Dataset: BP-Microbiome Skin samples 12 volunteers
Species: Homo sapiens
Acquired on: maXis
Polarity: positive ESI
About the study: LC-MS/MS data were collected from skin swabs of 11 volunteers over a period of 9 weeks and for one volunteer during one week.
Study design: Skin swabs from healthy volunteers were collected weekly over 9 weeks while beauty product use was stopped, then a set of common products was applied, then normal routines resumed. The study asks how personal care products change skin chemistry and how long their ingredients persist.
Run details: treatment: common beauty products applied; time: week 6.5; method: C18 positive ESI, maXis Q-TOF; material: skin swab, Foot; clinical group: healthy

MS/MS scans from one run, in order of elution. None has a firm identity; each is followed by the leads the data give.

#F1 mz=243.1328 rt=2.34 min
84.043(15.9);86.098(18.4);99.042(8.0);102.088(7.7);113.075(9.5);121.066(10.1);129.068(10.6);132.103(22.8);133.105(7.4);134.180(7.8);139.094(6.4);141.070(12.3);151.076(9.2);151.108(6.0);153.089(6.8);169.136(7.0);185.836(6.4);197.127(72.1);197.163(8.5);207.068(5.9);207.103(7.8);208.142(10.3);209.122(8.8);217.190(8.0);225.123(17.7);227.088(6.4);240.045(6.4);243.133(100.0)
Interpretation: Ion C11H19N2O4+, likely [M+H]+ of C11H18N2O4; structure open. Class: Carboxylic acids and derivatives.
Structure candidates for C11H18N2O4 [M+H]+, most likely first: Pyroglutamylleucine, CC(C)CC(NC(=O)C1CCC(=O)N1)C(=O)O 0.31 | PyroglutamylIsoleucine, CCC(C)C(NC(=O)C1CCC(=O)N1)C(=O)O 0.21 | 2-[(5-oxopyrrolidine-2-carbonyl)amino]hexanoic acid, CCCCC(NC(=O)C1CCC(=O)N1)C(=O)O 0.08 | something else 0.40
Annotated peaks: 84.043 C4H6NO+ | 86.098 C5H12N+ | 132.103 C6H14NO2+ | 151.076 C9H11O2+ (C2H8N2O2 lost) | 151.108 C5H15N2O3+ (C6H4O lost) | 197.127 C10H17N2O2+ (CH2O2 lost) | 225.123 C11H17N2O3+ (H2O lost) | 243.133 precursor

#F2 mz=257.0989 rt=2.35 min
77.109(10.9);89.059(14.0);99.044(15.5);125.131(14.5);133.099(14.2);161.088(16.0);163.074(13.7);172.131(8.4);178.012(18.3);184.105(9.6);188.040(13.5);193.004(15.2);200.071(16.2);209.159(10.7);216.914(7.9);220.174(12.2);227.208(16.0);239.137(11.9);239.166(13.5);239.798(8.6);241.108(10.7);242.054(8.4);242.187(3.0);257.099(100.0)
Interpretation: The ion is C10H18NaO6+. Another ion of the same compound would help confirm this.

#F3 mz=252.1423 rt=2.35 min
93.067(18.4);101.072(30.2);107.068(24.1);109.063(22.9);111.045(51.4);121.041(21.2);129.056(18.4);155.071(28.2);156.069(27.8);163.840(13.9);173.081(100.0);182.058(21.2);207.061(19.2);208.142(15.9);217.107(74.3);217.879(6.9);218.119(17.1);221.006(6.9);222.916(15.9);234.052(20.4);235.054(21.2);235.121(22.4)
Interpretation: Ion formula probably C10H22NO6+. Another ion of the same compound would help confirm this.

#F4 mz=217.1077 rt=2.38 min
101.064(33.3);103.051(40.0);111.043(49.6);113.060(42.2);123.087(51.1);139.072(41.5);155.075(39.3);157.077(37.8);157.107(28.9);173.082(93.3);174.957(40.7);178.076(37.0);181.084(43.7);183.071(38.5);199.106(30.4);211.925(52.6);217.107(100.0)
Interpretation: Ion formula probably C10H17O5+. Another ion of the same compound would help confirm this. Some main peaks are unassigned, so the spectrum may be mixed.

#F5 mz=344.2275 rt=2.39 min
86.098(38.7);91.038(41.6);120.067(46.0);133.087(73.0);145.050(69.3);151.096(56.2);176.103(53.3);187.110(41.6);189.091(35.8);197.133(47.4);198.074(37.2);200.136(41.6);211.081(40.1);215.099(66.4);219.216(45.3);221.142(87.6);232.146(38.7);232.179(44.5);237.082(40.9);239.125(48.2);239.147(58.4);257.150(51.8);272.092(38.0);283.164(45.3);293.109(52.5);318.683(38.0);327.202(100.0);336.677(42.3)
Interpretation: The ion is C14H34NO8+. This scan alone may not settle the call.

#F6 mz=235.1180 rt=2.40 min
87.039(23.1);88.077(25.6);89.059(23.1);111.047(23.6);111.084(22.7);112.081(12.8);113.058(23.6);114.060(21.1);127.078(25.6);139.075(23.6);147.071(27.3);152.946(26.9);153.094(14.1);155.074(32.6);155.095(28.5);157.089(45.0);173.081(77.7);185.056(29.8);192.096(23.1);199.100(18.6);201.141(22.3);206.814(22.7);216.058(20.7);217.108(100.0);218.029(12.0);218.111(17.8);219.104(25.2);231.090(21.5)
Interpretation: The ion is C10H19O6+. This scan alone may not settle the call. Some main peaks are unassigned, so the spectrum may be mixed.

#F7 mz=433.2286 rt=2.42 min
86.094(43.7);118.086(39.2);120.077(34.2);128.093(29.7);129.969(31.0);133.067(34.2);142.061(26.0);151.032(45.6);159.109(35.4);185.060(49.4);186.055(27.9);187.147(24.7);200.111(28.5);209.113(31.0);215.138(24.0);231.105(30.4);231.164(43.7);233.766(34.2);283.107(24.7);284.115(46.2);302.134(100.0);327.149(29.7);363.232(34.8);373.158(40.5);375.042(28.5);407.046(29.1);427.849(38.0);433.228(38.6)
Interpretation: Ion formula probably C18H33N4O8+. The call may need more than this one scan.

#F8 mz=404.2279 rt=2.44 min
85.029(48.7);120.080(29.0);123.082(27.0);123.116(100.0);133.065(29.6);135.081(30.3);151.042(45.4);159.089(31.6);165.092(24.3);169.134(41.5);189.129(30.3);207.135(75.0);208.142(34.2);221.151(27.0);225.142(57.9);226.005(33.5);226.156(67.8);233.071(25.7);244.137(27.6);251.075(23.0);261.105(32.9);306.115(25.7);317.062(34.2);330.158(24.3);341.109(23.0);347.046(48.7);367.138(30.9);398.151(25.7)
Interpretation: Ion formula probably C19H34NO8+. This scan alone may not settle the call.

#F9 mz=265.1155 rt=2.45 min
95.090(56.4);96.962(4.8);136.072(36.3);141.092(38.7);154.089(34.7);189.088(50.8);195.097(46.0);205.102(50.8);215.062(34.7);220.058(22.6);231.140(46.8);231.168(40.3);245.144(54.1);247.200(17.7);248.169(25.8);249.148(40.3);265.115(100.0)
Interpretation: The ion is C11H18N2NaO4+. Another ion of the same compound would help confirm this. Some main peaks are unassigned, so the spectrum may be mixed.

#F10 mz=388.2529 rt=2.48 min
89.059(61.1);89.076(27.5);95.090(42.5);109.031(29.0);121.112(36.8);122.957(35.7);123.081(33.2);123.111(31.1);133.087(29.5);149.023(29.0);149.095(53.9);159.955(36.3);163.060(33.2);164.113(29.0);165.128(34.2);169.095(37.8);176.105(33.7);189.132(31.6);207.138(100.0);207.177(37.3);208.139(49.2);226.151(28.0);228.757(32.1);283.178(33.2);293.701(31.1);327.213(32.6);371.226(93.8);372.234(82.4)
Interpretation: Mass differences fit NH3 to 371.226. By mass alone: 123.081 C8H11O+, 89.059 C4H9O2+. Possible markers: 89.059 (polyethylene glycol unit). Formula: undetermined. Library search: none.

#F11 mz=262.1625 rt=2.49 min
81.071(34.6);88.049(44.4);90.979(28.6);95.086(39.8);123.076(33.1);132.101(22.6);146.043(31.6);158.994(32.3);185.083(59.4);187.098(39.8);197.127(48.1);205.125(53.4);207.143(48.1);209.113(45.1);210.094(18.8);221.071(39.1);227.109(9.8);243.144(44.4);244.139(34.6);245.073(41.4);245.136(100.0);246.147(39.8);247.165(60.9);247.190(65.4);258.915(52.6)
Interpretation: Mass differences fit NH3 to 245.136. By mass alone: 95.086 C7H11+, 81.071 C6H9+. Formula: undetermined. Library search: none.

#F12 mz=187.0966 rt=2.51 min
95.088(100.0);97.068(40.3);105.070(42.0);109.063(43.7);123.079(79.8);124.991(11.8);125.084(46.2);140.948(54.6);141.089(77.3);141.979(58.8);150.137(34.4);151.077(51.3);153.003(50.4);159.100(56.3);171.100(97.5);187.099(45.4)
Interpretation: Ion C9H15O4+, likely [M+H]+ of C9H14O4; structure open.

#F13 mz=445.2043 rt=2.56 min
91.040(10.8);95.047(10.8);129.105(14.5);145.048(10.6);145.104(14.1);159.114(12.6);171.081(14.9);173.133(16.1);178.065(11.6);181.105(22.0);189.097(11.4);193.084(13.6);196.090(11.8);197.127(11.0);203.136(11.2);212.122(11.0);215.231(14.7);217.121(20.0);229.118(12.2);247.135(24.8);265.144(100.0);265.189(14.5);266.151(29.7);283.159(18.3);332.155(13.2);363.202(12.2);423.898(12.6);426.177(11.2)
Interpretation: Ion formula probably C21H33O10+.

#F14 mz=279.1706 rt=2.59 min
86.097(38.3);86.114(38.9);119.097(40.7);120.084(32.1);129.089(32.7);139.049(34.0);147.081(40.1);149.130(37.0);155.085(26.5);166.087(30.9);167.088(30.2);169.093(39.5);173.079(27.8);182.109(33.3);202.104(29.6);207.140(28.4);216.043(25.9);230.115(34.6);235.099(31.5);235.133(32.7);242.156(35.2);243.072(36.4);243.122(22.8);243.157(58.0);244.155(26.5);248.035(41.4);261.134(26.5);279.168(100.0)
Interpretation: Ion formula probably C15H23N2O3+. This scan alone may not settle the call. Some main peaks are unassigned, so the spectrum may be mixed.

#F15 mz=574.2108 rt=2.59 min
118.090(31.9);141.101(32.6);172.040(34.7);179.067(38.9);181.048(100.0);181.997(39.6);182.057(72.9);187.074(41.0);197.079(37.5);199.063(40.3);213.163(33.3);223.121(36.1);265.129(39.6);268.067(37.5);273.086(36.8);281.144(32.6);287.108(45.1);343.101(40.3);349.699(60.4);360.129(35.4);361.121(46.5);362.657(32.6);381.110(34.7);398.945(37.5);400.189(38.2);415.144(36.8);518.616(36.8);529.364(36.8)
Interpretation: Ion formula probably C25H36NO14+. This scan alone may not settle the call.
Annotated peaks: 172.040 C10H6NO2+ | 187.074 C12H11O2+ | 197.079 C10H13O4+ | 213.163 C16H21+ | 265.129 C11H21O7+ | 268.067 C8H14NO9+ | 287.108 C20H15O2+ | 343.101 C15H19O9+ | 360.129 C15H22NO9+ | 415.144 C15H27O13+
